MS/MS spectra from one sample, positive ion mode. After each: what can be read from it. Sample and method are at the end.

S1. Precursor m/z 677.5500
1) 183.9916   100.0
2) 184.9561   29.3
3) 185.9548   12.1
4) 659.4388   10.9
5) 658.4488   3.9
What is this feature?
Likely inorganic or metal-containing ion. This scan alone may not settle the call. It comes off at 16.0 min.

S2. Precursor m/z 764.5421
1) 592.5560   100.0
2) 194.9672   93.5
3) 570.5377   82.1
4) 610.4848   8.6 "C39H64NO4+ loss of CH15O6P"
5) 746.5321   4.3 "C40H77NO9P+ loss of H2O"
6) 522.4097   3.9
Identity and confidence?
Ion formula probably C40H79NO10P+. This scan alone may not settle the call. It comes off at 16.0 min.

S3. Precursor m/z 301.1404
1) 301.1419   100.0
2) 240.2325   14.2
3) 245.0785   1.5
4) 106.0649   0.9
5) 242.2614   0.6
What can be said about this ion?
Ion formula probably C16H22NaO4+. It comes off at 16.1 min.

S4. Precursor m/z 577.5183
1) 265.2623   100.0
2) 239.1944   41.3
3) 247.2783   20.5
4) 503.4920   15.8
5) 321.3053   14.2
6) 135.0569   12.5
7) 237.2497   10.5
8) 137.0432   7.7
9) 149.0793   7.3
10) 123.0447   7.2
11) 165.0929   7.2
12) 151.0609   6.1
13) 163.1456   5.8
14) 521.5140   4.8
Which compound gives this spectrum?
The ion is C37H69O4+. This scan alone may not settle the call. Some main peaks are unassigned, so the spectrum may be mixed. It comes off at 16.6 min.

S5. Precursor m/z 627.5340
1) 341.3055   100.0 "C21H41O3+"
2) 627.5352   34.2 "precursor"
3) 95.0854   27.9 "C7H11+"
4) 119.0857   21.8 "C9H11+"
5) 203.1799   21.7 "C15H23+"
6) 91.0541   19.4 "C7H7+"
7) 109.1013   17.8 "C8H13+"
8) 342.3090   17.6
9) 133.1015   17.1 "C10H13+"
10) 105.0699   15.8 "C8H9+"
11) 93.0698   10.7 "C7H9+"
12) 395.3160   10.0 "C24H43O4+"
13) 97.1011   9.7 "C7H13+"
14) 123.1170   9.3 "C9H15+"
Annotation?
Ion formula probably C41H71O4+. It comes off at 16.8 min.

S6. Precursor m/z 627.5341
1) 341.3050   100.0 "C21H41O3+"
2) 627.5347   43.9 "precursor"
3) 95.0853   28.6 "C7H11+"
4) 119.0856   24.8 "C9H11+"
5) 203.1797   21.3 "C15H23+"
6) 91.0540   20.4 "C7H7+"
7) 109.1011   18.1 "C8H13+"
8) 133.1013   18.1 "C10H13+"
9) 105.0698   15.6 "C8H9+"
10) 93.0697   11.7 "C7H9+"
11) 97.1010   11.6 "C7H13+"
12) 395.3151   10.4 "C24H43O4+"
13) 123.1168   9.8 "C9H15+"
14) 121.1012   8.9 "C9H13+"
Annotation?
Ion formula probably C41H71O4+. It comes off at 17.0 min.

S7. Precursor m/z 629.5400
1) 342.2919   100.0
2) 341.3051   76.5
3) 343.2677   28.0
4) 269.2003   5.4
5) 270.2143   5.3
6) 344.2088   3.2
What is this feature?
Ion formula probably C41H71O4+. It comes off at 17.0 min.

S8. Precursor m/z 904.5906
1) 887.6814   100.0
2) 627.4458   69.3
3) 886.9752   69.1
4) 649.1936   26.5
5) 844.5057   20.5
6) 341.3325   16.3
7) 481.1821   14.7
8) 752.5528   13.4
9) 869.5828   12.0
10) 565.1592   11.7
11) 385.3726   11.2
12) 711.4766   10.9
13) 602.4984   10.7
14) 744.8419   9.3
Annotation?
Ion formula probably C47H87NO13P+. This scan alone may not settle the call. Some main peaks are unassigned, so the spectrum may be mixed. It comes off at 17.0 min.

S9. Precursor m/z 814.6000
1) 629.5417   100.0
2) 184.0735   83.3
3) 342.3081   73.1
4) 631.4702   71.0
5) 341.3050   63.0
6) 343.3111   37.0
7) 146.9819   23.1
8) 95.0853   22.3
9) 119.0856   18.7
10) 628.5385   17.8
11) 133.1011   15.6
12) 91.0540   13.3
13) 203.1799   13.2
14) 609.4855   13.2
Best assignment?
Low-mass fragments fit 133.1011 C10H13+, 119.0856 C9H11+, 95.0853 C7H11+, 91.0540 C7H7+. It comes off at 17.2 min.

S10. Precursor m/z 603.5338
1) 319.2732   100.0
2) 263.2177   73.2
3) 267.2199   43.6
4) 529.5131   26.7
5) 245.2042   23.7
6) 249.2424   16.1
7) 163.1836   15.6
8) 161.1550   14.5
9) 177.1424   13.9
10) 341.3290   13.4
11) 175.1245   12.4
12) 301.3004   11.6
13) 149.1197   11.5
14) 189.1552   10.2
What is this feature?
Ion formula probably C39H71O4+. This scan alone may not settle the call. Some main peaks are unassigned, so the spectrum may be mixed. It comes off at 17.3 min.

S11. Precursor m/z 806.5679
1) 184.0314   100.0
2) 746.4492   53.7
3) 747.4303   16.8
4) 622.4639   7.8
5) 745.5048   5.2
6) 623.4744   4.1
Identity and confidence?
Ion C46H81NO8P+, likely [M+H]+ of C46H80NO8P; structure open. This scan alone may not settle the call. It comes off at 17.9 min.

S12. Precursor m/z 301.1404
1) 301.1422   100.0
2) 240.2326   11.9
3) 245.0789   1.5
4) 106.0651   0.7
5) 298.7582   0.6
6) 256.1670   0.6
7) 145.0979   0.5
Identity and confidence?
Ion C16H22NaO4+, likely [M+Na]+ of C16H22O4; structure open. It comes off at 17.9 min.

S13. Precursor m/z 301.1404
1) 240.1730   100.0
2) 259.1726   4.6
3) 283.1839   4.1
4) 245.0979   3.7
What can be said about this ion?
Ion formula probably C16H22NaO4+. This scan alone may not settle the call. Some main peaks are unassigned, so the spectrum may be mixed. It comes off at 17.9 min.

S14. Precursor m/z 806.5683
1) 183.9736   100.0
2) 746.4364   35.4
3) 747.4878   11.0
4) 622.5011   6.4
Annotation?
Ion formula probably C46H81NO8P+. Some main peaks are unassigned, so the spectrum may be mixed. It comes off at 18.1 min.

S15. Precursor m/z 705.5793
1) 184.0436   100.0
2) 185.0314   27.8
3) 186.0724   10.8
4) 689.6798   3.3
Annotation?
Ion formula probably C40H82O7P+. This scan alone may not settle the call. It comes off at 18.4 min.

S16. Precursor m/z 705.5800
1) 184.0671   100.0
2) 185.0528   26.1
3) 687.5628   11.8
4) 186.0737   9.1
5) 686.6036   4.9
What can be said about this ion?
Ion formula probably C40H82O7P+. This scan alone may not settle the call. Some main peaks are unassigned, so the spectrum may be mixed. It comes off at 18.5 min.

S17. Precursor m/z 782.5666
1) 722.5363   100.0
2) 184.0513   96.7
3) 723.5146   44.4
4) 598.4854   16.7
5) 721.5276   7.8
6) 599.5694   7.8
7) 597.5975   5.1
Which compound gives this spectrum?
Ion formula probably C44H81NO8P+. This scan alone may not settle the call. It comes off at 19.1 min.

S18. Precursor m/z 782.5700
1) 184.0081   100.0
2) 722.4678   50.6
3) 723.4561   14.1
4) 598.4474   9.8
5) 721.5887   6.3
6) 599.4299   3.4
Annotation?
Ion formula probably C44H81NO8P+. It comes off at 19.3 min.

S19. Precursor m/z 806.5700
1) 623.5020   100.0
2) 747.4941   61.7 "C41H73NaO8P+ loss of C3H9N"
3) 146.9820   43.1 "C2H5NaO4P+"
4) 806.5676   37.4 "precursor"
5) 601.5200   25.1 "C39H69O4+"
6) 184.0736   4.1
What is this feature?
Probably PC 36:3, C44H82NO8P, as [M+Na]+. It comes off at 19.6 min.

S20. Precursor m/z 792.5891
1) 184.0290   100.0 "C8H9O3P+•"
2) 651.5058   21.5
3) 732.4879   10.3
4) 526.3079   9.7
5) 552.3264   5.6
What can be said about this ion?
Ion formula probably C46H83NO7P+. It comes off at 19.8 min.

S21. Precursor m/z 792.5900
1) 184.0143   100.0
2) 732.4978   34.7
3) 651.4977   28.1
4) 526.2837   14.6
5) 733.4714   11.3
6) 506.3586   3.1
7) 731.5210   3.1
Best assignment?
Ion formula probably C46H83NO7P+. This scan alone may not settle the call. It comes off at 20.2 min.

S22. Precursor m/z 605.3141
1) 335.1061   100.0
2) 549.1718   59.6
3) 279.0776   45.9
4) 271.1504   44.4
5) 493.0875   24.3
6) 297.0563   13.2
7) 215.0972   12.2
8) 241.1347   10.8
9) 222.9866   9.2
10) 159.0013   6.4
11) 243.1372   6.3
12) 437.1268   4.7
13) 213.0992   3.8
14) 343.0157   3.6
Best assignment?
The ion is C33H51O6P2+. This scan alone may not settle the call. It comes off at 20.2 min.

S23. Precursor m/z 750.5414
1) 364.2770   100.0
2) 390.2674   86.6
3) 387.2830   46.9
4) 732.5565   21.9
5) 361.2895   21.4 "C27H37+"
6) 609.5265   8.6 "C41H69O3+ loss of C2H8NO4P"
7) 266.2823   3.6
What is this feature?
Probably PE O-38:6, C43H76NO7P, as [M+H]+. It comes off at 20.3 min.

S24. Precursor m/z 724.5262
1) 364.2387   100.0
2) 361.2507   31.3 "C19H38O4P+"
3) 706.4764   14.3
4) 266.2506   3.2
What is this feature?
Ion formula probably C41H75NO7P+. Likely class: Glycerophospholipids. This scan alone may not settle the call. It comes off at 20.3 min.

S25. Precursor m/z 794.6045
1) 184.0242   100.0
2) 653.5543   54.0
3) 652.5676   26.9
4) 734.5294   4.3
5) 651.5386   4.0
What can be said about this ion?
Ion formula probably C46H85NO7P+. This scan alone may not settle the call. It comes off at 20.8 min.

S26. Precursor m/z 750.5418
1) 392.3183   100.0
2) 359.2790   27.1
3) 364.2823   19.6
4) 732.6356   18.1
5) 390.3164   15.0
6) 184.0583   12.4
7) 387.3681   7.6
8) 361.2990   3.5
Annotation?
Ion formula probably C43H77NO7P+. It comes off at 20.9 min.

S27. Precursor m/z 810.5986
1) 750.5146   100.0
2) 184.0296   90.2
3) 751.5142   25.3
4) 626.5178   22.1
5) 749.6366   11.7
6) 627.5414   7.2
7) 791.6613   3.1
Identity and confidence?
The ion is C46H85NO8P+. This scan alone may not settle the call. It comes off at 21.0 min.

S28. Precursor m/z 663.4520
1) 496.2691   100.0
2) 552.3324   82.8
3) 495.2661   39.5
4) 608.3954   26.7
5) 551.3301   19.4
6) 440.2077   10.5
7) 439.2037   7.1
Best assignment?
[M+H]+ of C42H63O4P, probably Tris(2,4-di-tert-butylphenyl)phosphate, CC(C)(C)c1ccc(OP(=O)(Oc2ccc(C(C)(C)C)cc2C(C)(C)C)Oc2ccc(C(C)(C)C)cc2C(C)(C)C)c(C(C)(C)C)c1. It comes off at 21.2 min.

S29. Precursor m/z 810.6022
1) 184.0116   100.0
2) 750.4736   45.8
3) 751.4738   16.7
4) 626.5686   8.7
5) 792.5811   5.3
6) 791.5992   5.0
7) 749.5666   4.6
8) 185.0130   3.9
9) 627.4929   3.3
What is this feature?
Ion formula probably C46H85NO8P+. This scan alone may not settle the call. It comes off at 21.3 min.

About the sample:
Species: Homo sapiens
MS platform: LTQ Velos ETD
Study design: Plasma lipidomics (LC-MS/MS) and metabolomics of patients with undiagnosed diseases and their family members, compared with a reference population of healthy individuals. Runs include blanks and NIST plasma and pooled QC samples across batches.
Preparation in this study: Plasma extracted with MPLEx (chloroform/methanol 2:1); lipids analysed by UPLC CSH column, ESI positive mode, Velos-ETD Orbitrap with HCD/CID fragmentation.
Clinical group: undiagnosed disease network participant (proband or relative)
Material: blood plasma
Method: LC-MS/MS lipidomics, positive mode
Data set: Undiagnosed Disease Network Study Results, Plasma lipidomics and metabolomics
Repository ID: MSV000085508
